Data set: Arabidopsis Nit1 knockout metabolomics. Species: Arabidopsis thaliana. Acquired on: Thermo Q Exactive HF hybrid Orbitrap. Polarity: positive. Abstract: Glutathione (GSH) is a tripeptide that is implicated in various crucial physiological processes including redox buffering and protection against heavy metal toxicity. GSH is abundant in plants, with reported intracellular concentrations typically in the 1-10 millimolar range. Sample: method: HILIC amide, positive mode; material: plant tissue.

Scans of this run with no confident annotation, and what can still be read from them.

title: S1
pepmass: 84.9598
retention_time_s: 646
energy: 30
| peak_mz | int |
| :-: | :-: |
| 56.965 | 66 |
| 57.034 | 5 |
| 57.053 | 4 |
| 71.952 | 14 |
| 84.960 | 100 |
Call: Likely inorganic or metal-containing ion. A better scan would help confirm this.

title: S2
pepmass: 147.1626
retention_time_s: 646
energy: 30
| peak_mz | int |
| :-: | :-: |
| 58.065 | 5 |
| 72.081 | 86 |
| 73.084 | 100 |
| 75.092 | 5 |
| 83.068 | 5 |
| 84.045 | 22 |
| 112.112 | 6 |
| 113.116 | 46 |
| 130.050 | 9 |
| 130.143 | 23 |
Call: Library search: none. No formula scored well. Fragments with one fitting formula: 58.065 C3H8N+. The spectrum may be mixed.

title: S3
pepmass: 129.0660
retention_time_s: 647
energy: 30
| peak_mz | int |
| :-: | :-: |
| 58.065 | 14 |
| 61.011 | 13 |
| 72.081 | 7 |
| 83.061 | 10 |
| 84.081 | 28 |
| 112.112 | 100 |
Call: C5H9N2O2+; most likely C5H8N2O2 as [M+H]+. No structure assigned. Some main peaks are unassigned, so the spectrum may be mixed. The spectrum may be mixed.

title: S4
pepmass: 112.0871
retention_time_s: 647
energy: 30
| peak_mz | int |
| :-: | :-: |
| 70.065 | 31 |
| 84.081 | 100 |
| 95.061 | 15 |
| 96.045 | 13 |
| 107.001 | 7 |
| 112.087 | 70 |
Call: The ion is C5H10N3+. The spectrum may be mixed.

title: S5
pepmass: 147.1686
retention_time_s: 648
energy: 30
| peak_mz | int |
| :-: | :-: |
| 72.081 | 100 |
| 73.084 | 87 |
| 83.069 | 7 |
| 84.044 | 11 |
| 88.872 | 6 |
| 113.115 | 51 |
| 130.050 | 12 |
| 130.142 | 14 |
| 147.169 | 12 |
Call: The ion is C7H20N3+. The selected precursor is its M+1 isotope peak.

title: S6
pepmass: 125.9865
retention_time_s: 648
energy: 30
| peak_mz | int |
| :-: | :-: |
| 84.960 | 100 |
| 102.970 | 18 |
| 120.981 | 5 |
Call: Likely calcium adduct ion: CaC3H4NO2+.

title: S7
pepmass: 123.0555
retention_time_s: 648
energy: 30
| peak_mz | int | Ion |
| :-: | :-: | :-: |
| 80.050 | 13 | C5H6N+ |
| 96.044 | 3 | C5H6NO+ |
| 123.055 | 100 | C6H7N2O+ (precursor) |
Call: [M+H]+ of C6H6N2O; best candidate, uncertain: Nicotinamide, NC(=O)c1cccnc1.
Candidates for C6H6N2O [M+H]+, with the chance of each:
- Nicotinamide, NC(=O)c1cccnc1: 0.60
- Isonicotinamide, NC(=O)c1ccncc1: 0.19
- none of these: 0.21

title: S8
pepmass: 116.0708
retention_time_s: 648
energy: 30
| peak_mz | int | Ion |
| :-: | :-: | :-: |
| 70.065 | 100 | C4H8N+ |
| 116.071 | 35 | C5H10NO2+ (precursor) |
Call: C5H10NO2+; most likely C5H9NO2 as [M+H]+. No structure assigned. Class: Carboxylic acids and derivatives. A better scan would help confirm this.
Candidates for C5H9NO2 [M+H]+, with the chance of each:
- Proline, O=C(O)C1CCCN1: 0.32
- none of these: 0.68

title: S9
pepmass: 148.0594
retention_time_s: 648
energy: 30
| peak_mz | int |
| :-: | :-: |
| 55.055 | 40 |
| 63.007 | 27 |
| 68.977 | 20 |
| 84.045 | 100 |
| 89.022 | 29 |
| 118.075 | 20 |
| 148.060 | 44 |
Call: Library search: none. No formula scored well. Fragments with one fitting formula: 84.045 C4H6NO+.

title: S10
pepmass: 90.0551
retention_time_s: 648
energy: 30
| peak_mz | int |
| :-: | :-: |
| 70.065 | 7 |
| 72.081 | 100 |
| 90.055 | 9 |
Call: The ion is C3H8NO2+. Some main peaks are unassigned, so the spectrum may be mixed.

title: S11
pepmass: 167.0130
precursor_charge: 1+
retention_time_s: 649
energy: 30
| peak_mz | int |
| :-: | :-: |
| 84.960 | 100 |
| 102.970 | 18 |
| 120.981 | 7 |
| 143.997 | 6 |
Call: Likely inorganic or metal-containing ion.

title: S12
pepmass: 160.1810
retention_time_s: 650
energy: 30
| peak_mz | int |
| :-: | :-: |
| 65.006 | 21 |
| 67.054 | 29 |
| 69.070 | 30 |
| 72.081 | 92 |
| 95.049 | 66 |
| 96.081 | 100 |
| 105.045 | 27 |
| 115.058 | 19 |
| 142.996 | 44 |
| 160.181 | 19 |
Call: The ion is C8H22N3+. Some main peaks are unassigned, so the spectrum may be mixed. The spectrum may be mixed.

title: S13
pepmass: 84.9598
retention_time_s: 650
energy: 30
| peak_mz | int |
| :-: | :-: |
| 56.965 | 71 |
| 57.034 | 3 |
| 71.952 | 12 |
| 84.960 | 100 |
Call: Likely inorganic or metal-containing ion.

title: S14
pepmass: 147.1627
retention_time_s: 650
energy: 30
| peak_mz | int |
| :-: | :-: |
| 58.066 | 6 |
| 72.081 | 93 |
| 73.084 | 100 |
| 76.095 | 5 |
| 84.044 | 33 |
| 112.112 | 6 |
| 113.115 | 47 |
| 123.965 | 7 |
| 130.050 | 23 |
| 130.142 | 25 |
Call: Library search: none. No formula scored well. Fragments with one fitting formula: 58.066 C3H8N+. The spectrum may be mixed.

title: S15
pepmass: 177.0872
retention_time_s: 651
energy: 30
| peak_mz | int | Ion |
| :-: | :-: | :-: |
| 56.050 | 23 | C3H6N+ |
| 88.039 | 8 | C3H6NO2+ |
| 102.055 | 100 | C4H8NO2+ |
| 131.082 | 40 | C5H11N2O2+ |
| 132.066 | 43 | C5H10NO3+ |
| 134.045 | 10 | C4H8NO4+ |
| 159.076 | 28 | C6H11N2O3+ |
| 160.061 | 88 | C6H10NO4+ |
| 177.087 | 83 | C6H13N2O4+ (precursor) |
Call: [M+H]+ of C6H12N2O4, probably 2-[2-aminoethyl(carboxymethyl)amino]acetic acid, NCCN(CC(=O)O)CC(=O)O. Class: Carboxylic acids and derivatives.
Candidates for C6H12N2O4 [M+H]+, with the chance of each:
- 2-[2-aminoethyl(carboxymethyl)amino]acetic acid, NCCN(CC(=O)O)CC(=O)O: 0.71
- Ethylenediaminediacetic acid, O=C(O)CNCCNCC(=O)O: 0.04
- none of these: 0.25

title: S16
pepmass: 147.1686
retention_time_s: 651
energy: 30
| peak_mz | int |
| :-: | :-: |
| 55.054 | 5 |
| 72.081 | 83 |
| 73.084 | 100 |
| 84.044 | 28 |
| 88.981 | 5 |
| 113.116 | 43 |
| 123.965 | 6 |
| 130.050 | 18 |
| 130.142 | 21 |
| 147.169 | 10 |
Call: The ion is C7H20N3+. The selected precursor is its M+1 isotope peak.

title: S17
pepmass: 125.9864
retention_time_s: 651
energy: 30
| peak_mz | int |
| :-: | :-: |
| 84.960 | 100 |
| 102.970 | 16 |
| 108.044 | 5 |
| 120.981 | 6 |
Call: Likely calcium adduct ion: CaC3H4NO2+.

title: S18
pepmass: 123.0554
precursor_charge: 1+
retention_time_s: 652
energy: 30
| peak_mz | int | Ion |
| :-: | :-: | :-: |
| 80.050 | 13 | C5H6N+ |
| 96.045 | 4 | C5H6NO+ |
| 106.029 | 1 | C6H4NO+ |
| 123.055 | 100 | C6H7N2O+ (precursor) |
Call: [M+H]+ of C6H6N2O, probably Nicotinamide, NC(=O)c1cccnc1. Class: Pyridines and derivatives.
Candidates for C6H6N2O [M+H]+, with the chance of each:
- Nicotinamide, NC(=O)c1cccnc1: 0.75
- none of these: 0.25

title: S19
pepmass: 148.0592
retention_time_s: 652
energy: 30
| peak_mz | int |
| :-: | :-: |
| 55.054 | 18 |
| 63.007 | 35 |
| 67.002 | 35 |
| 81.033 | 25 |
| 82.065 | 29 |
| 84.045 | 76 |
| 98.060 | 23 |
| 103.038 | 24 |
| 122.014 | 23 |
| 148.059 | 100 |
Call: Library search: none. No formula scored well. Losses from the precursor: CH3NO to 103.038. Fragments with one fitting formula: 98.060 C5H8NO+, 84.045 C4H6NO+, 82.065 C5H8N+, 81.033 C5H5O+.

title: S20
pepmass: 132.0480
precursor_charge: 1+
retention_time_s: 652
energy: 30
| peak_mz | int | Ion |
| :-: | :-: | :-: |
| 52.965 | 11 |  |
| 61.011 | 100 | C2H5S+ |
| 68.050 | 12 | C4H6N+ |
| 85.100 | 11 |  |
| 86.097 | 14 |  |
Call: The ion is C5H10NOS+.
Candidates, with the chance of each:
- Methionine, CSCCC(N)C(=O)O as [M+H-H2O]+: 0.30
- N-(2-sulfanylethyl)prop-2-enamide, C=CC(=O)NCCS as [M+H]+: 0.06
- none of these: 0.64

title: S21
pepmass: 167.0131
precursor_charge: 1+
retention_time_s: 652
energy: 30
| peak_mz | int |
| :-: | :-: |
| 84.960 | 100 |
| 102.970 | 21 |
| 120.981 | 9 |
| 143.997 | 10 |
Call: Likely inorganic or metal-containing ion.

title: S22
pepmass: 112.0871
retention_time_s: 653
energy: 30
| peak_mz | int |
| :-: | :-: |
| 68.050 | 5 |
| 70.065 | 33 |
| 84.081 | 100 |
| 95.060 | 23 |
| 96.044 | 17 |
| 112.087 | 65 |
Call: The ion is C5H10N3+. The spectrum may be mixed.

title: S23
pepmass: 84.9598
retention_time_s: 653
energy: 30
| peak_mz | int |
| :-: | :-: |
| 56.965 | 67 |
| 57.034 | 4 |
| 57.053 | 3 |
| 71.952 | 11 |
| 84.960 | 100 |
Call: Likely inorganic or metal-containing ion. A better scan would help confirm this.

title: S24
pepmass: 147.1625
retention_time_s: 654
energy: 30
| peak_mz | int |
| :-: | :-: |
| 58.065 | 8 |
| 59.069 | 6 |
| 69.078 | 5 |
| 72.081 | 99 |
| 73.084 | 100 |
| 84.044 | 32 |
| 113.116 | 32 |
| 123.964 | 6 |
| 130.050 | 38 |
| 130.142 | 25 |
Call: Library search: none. No formula scored well. Fragments with one fitting formula: 72.081 C4H10N+, 58.065 C3H8N+. The spectrum may be mixed.

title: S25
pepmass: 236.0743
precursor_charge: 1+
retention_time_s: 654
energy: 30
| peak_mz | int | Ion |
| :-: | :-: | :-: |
| 80.012 | 5 |  |
| 115.855 | 6 |  |
| 141.000 | 12 | C6H5O2S+ |
| 192.806 | 7 |  |
| 219.048 | 100 | C12H11O2S+ |
Call: Ion formula probably C12H14NO2S+.

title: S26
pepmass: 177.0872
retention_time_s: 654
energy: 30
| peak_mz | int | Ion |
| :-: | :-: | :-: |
| 56.050 | 22 | C3H6N+ |
| 88.039 | 8 | C3H6NO2+ |
| 102.055 | 100 | C4H8NO2+ |
| 131.082 | 38 | C5H11N2O2+ |
| 132.066 | 39 | C5H10NO3+ |
| 134.045 | 11 | C4H8NO4+ |
| 159.077 | 24 | C6H11N2O3+ |
| 160.061 | 78 | C6H10NO4+ |
| 177.087 | 80 | C6H13N2O4+ (precursor) |
Call: [M+H]+ of C6H12N2O4, probably 2-[2-aminoethyl(carboxymethyl)amino]acetic acid, NCCN(CC(=O)O)CC(=O)O. Class: Carboxylic acids and derivatives.
Candidates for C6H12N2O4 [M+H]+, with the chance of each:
- 2-[2-aminoethyl(carboxymethyl)amino]acetic acid, NCCN(CC(=O)O)CC(=O)O: 0.71
- Ethylenediaminediacetic acid, O=C(O)CNCCNCC(=O)O: 0.04
- none of these: 0.25

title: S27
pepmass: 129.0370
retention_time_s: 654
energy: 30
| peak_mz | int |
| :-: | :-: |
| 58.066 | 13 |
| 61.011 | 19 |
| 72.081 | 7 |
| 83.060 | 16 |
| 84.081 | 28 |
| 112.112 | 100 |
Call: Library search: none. No formula scored well. Fragments with one fitting formula: 83.060 C4H7N2+. The spectrum may be mixed.

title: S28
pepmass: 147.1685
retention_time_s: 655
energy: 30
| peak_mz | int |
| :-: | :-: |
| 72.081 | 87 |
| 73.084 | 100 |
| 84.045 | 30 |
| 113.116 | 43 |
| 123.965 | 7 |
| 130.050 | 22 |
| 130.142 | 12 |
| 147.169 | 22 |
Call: The ion is C7H20N3+. The selected precursor is its M+1 isotope peak.

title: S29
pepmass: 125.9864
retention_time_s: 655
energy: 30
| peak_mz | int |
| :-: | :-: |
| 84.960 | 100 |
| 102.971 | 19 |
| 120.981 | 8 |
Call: Likely calcium adduct ion: CaC3H4NO2+.

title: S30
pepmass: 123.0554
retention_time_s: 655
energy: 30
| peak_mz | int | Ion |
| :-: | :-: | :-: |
| 80.050 | 13 | C5H6N+ |
| 96.045 | 4 | C5H6NO+ |
| 106.029 | 1 | C6H4NO+ |
| 123.055 | 100 | C6H7N2O+ (precursor) |
Call: [M+H]+ of C6H6N2O, probably Nicotinamide, NC(=O)c1cccnc1. Class: Pyridines and derivatives.
Candidates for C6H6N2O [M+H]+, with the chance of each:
- Nicotinamide, NC(=O)c1cccnc1: 0.75
- none of these: 0.25

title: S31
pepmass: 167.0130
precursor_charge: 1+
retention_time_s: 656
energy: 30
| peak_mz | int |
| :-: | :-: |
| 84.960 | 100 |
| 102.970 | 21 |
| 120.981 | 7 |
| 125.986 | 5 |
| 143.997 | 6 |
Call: Likely inorganic or metal-containing ion.

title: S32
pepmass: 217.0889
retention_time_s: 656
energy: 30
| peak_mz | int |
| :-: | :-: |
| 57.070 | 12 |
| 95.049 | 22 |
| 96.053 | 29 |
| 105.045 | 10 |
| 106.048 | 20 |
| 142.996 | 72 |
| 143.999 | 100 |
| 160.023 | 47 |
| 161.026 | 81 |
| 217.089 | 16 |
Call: Likely magnesium adduct ion: MgC4H16N3O4Na+.

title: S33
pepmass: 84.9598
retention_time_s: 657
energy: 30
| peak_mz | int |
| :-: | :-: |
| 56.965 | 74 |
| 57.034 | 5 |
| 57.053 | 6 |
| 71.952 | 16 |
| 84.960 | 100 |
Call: Likely inorganic or metal-containing ion. A better scan would help confirm this.

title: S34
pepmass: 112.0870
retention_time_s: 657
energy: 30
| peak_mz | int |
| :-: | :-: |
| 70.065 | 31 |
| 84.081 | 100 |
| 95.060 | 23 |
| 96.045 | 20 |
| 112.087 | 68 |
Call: The ion is C5H10N3+. The spectrum may be mixed.
